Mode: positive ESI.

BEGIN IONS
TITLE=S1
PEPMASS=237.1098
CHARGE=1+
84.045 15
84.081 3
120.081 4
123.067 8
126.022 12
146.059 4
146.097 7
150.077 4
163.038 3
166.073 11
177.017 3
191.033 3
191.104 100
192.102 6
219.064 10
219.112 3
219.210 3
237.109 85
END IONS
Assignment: Losses from the precursor: CH2O2 to 191.104. Small ions: 166.073 C6H8N5O+, 146.097 C10H12N+, 123.067 C5H7N4+, 84.045 C4H6NO+. Tentative formulas, best first: C9H13N6O2+ (score 0.31, explains 61%). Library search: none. Retention time: 4.8 min.

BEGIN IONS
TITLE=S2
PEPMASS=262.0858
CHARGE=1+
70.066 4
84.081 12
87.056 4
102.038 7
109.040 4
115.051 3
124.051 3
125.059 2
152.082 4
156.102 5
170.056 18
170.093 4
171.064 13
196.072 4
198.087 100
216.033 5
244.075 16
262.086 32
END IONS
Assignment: Tentative composition C9H16N3O4S+. Retention time: 4.9 min.
Peaks: 70.066 = C4H8N+ (C5H8N2O4S lost); 84.081 = C5H10N+ (C4H6N2O4S lost); 102.038 = C4H8NS+ (C5H8N2O4 lost); 109.040 = C5H5N2O+ (C4H11NO3S lost); 152.082 = C7H10N3O+ (C2H6O3S lost); 156.102 = C8H14NO2+ (CH2N2O2S lost); 170.056 = C6H8N3O3+ (C3H8OS lost); 170.093 = C7H12N3O2+ (C2H4O2S lost); 171.064 = C6H9N3O3+•; 198.087 = C8H12N3O3+ (CH4OS lost); 216.033 = C8H10NO4S+ (CH6N2 lost); 244.075 = C9H14N3O3S+ (H2O lost); 262.086 = C9H16N3O4S+ (precursor)

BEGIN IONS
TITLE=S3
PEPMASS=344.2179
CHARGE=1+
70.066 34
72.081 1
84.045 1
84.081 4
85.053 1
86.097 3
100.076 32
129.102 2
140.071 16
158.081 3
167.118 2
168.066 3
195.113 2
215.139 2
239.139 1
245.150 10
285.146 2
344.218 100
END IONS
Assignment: Tentative composition C16H30N3O5+. Retention time: 4.9 min.
Peaks: 70.066 = C4H8N+; 72.081 = C4H10N+; 84.081 = C5H10N+; 86.097 = C5H12N+; 100.076 = C5H10NO+; 129.102 = C6H13N2O+; 140.071 = C7H10NO2+; 158.081 = C7H12NO3+ (C9H18N2O2 lost); 167.118 = C9H15N2O+ (C7H15NO4 lost); 168.066 = C8H10NO3+ (C8H20N2O2 lost); 195.113 = C10H15N2O2+ (C6H15NO3 lost); 215.139 = C10H19N2O3+ (C6H11NO2 lost); 245.150 = C11H21N2O4+ (C5H9NO lost); 344.218 = C16H30N3O5+ (precursor)

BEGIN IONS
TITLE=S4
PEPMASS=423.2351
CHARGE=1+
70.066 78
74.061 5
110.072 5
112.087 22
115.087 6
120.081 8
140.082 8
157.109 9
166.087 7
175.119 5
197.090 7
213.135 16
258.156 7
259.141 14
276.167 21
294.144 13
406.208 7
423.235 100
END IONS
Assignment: [M+H]+ of C19H30N6O5; a weak lead is N-(N-Arginyl-allothreonyl)-phenylalanine, CC(O)C(NC(=O)C(N)CCCNC(=N)N)C(=O)NC(Cc1ccccc1)C(=O)O or something close to it. Likely class: Polypeptides. Retention time: 5.0 min.
Peaks: 70.066 = C4H8N+; 74.061 = C3H8NO+; 110.072 = C5H8N3+; 112.087 = C5H10N3+; 115.087 = C5H11N2O+; 120.081 = C8H10N+; 140.082 = C6H10N3O+; 157.109 = C6H13N4O+; 166.087 = C9H12NO2+; 175.119 = C6H15N4O2+; 213.135 = C9H17N4O2+; 258.156 = C10H20N5O3+ (C9H11NO2 lost); 259.141 = C10H19N4O4+ (C9H12N2O lost); 276.167 = C10H22N5O4+ (C9H9NO lost); 294.144 = C12H18N6O3+•; 423.235 = C19H31N6O5+ (precursor)
Structure candidates for C19H30N6O5 [M+H]+, most likely first: N-(N-Arginyl-allothreonyl)-phenylalanine, CC(O)C(NC(=O)C(N)CCCNC(=N)N)C(=O)NC(Cc1ccccc1)C(=O)O, p=0.26; not listed, p=0.74

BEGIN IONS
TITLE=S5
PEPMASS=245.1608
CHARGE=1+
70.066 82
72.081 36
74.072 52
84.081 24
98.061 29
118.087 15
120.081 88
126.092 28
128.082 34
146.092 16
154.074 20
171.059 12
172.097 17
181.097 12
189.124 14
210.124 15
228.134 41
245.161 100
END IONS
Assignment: Tentative composition C10H21N4O3+. Retention time: 5.0 min.
Peaks: 70.066 = C4H8N+ (C6H13N3O3 lost); 72.081 = C4H10N+ (C6H11N3O3 lost); 84.081 = C5H10N+ (C5H11N3O3 lost); 98.061 = C5H8NO+ (C5H13N3O2 lost); 118.087 = C5H12NO2+ (C5H9N3O lost); 120.081 = C8H10N+ (C2H11N3O3 lost); 126.092 = C7H12NO+ (C3H9N3O2 lost); 128.082 = C5H10N3O+ (C5H11NO2 lost); 146.092 = C5H12N3O2+ (C5H9NO lost); 154.074 = C7H10N2O2+•; 172.097 = C8H14NO3+ (C2H7N3 lost); 181.097 = C9H13N2O2+ (CH8N2O lost); 189.124 = C8H17N2O3+ (C2H4N2 lost); 210.124 = C10H16N3O2+ (H2O + NH3 lost); 228.134 = C10H18N3O3+ (NH3 lost); 245.161 = C10H21N4O3+ (precursor)

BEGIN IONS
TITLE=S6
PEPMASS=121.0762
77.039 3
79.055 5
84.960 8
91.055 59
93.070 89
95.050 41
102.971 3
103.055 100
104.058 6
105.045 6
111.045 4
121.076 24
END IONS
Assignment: Ion C7H9N2+, likely [M+H]+ of C7H8N2; structure open. Retention time: 5.1 min.

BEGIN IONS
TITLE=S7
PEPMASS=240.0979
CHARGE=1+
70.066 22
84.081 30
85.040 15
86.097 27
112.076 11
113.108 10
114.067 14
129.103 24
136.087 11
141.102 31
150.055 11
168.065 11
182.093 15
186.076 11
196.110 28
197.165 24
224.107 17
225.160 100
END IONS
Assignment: Small ions: 141.102 C7H13N2O+, 136.087 C7H10N3+, 129.103 C6H13N2O+, 114.067 C4H8N3O+, 113.108 C6H13N2+, 112.076 C6H10NO+, 86.097 C5H12N+, 85.040 C3H5N2O+, 84.081 C5H10N+. No formula scored well. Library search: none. Retention time: 5.1 min.

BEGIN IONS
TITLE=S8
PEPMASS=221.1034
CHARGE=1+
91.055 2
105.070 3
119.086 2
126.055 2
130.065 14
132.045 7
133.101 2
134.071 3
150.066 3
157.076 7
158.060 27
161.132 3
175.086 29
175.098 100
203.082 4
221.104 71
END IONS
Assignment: Tentative composition C10H13N4O2+. Retention time: 5.3 min.
Peaks: 130.065 = C9H8N+ (CH5N3O2 lost); 132.045 = C8H6NO+ (C2H7N3O lost); 175.098 = C9H11N4+ (CH2O2 lost); 221.104 = C10H13N4O2+ (precursor)

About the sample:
Mass spectrometer: Q Exactive
Medium: SY
Run type: medium control
Extract: PBS
Study: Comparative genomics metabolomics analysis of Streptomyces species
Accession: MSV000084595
